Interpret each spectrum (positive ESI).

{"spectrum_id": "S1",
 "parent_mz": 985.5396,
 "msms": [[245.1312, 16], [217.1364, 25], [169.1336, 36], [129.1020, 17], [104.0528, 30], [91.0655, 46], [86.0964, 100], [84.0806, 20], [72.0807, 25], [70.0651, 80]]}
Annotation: Low-mass fragments fit 169.1336 C9H17N2O+, 129.1020 C6H13N2O+, 86.0964 C5H12N+, 84.0806 C5H10N+, 72.0807 C4H10N+, 70.0651 C4H8N+. Commonly read as 86.0964 (leucine or isoleucine immonium), 84.0806 (lysine or pipecolate immonium), 70.0651 (proline immonium), though other structures fit. Elutes at 4.6 min.

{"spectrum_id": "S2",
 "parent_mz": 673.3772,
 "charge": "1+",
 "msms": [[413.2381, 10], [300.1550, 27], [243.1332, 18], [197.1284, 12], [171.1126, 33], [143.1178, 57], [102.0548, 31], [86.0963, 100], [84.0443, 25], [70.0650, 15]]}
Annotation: Tentative composition C30H53N6O11+. Elutes at 4.6 min.
Peak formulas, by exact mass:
- m/z 70.0650 C4H8N+
- m/z 84.0443 C4H6NO+
- m/z 86.0963 C5H12N+
- m/z 102.0548 C4H8NO2+
- m/z 143.1178 C7H15N2O+
- m/z 171.1126 C8H15N2O2+
- m/z 197.1284 C10H17N2O2+
- m/z 243.1332 C11H19N2O4+
- m/z 300.1550 C13H22N3O5+

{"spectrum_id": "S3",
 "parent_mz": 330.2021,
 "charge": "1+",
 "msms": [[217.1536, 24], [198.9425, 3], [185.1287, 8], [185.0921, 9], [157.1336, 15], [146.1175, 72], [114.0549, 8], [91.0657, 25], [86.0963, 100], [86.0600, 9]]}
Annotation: Tentative composition C15H28N3O5+. Elutes at 4.6 min.
Peak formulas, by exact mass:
- m/z 86.0600 C4H8NO+
- m/z 86.0963 C5H12N+
- m/z 114.0549 C5H8NO2+
- m/z 146.1175 C7H16NO2+
- m/z 157.1336 C8H17N2O+
- m/z 185.0921 C8H13N2O3+
- m/z 185.1287 C9H17N2O2+
- m/z 217.1536 C10H21N2O3+

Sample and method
Sample origin: Mus musculus
Acquired on: Q Exactive
Run details: genotype: Baat knockout; extract: 70% methanol; material: jejunum
Title: BAAT knockout mouse metabolome
